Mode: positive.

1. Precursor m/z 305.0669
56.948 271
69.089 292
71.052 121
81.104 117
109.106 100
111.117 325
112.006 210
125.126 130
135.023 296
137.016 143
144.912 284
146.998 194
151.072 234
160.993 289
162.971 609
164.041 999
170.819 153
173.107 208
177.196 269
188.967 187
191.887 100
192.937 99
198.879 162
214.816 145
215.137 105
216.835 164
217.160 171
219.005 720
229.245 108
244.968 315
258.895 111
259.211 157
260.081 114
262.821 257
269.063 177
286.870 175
Formula: undetermined. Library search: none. tR 3434 s.

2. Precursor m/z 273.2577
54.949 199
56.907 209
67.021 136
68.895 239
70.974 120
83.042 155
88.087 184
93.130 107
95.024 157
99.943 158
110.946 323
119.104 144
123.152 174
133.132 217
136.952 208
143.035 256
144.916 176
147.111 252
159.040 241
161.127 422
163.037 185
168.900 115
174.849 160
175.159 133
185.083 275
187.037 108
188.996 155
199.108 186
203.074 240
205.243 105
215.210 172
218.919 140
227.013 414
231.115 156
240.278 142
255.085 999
Formula: undetermined. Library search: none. tR 3434 s.

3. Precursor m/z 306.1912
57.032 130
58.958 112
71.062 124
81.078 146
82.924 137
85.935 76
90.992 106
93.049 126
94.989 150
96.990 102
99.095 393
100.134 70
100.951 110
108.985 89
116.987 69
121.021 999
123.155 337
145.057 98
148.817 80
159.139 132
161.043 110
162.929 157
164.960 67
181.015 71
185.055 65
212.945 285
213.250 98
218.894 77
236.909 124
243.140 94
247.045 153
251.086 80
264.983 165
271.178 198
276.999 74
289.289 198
Ion formula probably C14H28NO6+. A better scan would help confirm this. Some main peaks are unassigned, so the spectrum may be mixed. tR 3434 s.

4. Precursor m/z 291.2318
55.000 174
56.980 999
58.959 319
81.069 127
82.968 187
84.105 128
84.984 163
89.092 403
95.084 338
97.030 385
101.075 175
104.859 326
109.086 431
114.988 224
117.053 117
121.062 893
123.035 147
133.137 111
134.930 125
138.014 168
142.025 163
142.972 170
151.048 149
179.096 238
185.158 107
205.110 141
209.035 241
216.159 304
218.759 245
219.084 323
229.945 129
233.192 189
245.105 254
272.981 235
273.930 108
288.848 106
Ion formula probably C19H31O2+. Some main peaks are unassigned, so the spectrum may be mixed. tR 3434 s.

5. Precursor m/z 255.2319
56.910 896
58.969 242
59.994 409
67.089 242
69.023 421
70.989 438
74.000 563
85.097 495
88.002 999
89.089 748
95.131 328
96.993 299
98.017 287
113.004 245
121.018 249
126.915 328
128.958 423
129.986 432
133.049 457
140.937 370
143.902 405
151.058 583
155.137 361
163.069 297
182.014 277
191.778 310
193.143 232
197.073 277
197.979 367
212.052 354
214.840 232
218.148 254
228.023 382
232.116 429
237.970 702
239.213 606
Ion formula probably C16H31O2+. Some main peaks are unassigned, so the spectrum may be mixed. tR 3435 s.

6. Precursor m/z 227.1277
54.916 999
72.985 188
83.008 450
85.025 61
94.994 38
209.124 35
Ion formula C12H19O4+; adduct and structure open. A better scan would help confirm this. Some main peaks are unassigned, so the spectrum may be mixed. tR 3435 s.

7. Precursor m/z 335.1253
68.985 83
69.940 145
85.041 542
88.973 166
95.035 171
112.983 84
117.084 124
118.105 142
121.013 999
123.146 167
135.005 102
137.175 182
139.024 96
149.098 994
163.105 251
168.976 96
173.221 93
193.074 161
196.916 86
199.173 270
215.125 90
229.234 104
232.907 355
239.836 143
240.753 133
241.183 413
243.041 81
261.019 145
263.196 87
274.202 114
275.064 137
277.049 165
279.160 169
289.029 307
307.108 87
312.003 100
Formula: undetermined. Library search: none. tR 3435 s.

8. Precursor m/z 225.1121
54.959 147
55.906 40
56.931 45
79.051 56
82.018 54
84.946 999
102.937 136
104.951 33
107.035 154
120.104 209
Ion formula C12H17O4+; adduct and structure open. A better scan would help confirm this. Some main peaks are unassigned, so the spectrum may be mixed. tR 3435 s.

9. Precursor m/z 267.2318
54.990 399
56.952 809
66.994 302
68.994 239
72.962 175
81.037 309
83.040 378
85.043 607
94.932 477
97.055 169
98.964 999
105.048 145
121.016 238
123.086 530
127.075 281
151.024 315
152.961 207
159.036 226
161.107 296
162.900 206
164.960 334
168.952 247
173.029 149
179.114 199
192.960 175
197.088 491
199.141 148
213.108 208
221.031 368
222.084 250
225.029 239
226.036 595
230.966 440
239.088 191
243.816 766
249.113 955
Ion formula probably C17H31O2+. Some main peaks are unassigned, so the spectrum may be mixed. tR 3435 s.

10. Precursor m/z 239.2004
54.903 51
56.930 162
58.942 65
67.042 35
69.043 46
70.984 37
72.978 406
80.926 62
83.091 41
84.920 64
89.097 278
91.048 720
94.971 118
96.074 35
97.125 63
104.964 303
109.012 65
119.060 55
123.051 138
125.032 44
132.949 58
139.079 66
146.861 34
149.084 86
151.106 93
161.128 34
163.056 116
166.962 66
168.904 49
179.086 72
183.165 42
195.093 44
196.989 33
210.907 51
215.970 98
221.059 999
Ion formula probably C15H27O2+. Some main peaks are unassigned, so the spectrum may be mixed. tR 3435 s.

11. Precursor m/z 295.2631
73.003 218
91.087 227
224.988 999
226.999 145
Reads as siloxane background ion. A better scan would help confirm this. tR 3435 s.

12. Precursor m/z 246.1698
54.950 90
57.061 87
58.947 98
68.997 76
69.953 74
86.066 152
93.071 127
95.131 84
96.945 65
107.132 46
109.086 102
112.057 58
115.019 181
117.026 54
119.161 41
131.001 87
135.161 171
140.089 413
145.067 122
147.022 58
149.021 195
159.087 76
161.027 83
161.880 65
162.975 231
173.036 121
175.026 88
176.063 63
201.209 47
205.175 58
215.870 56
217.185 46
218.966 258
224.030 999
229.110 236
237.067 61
Ion formula probably C12H24NO4+. Some main peaks are unassigned, so the spectrum may be mixed. tR 3435 s.

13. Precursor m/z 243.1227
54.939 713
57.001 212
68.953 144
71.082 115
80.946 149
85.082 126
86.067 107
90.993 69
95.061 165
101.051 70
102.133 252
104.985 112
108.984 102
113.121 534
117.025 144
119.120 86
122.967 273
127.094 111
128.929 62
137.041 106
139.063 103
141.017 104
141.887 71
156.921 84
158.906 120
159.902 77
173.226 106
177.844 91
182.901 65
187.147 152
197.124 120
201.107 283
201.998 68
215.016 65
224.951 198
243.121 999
Ion formula probably C12H19O5+. This ion alone may not settle the call. Some main peaks are unassigned, so the spectrum may be mixed. tR 3435 s.

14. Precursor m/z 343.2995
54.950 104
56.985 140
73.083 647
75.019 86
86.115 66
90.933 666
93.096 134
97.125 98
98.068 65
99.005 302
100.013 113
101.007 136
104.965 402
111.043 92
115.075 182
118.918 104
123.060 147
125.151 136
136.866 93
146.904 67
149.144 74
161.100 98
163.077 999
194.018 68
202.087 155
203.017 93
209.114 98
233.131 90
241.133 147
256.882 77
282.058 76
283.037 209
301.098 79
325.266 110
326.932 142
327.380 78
Formula: undetermined. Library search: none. tR 3435 s.

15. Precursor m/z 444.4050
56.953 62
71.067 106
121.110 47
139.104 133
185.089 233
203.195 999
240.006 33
Ion formula C26H54NO4+; adduct and structure open. A better scan would help confirm this. Some main peaks are unassigned, so the spectrum may be mixed. tR 3436 s.

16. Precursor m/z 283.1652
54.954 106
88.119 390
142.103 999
Ion formula probably C14H23N2O4+. A better scan would help confirm this. Some main peaks are unassigned, so the spectrum may be mixed. tR 3436 s.

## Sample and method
Species: Homo sapiens
Mass spectrometer: Orbitrap Eclipse
Material: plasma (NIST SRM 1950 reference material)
Method: MS/MS in quadrupole linear ion trap
Data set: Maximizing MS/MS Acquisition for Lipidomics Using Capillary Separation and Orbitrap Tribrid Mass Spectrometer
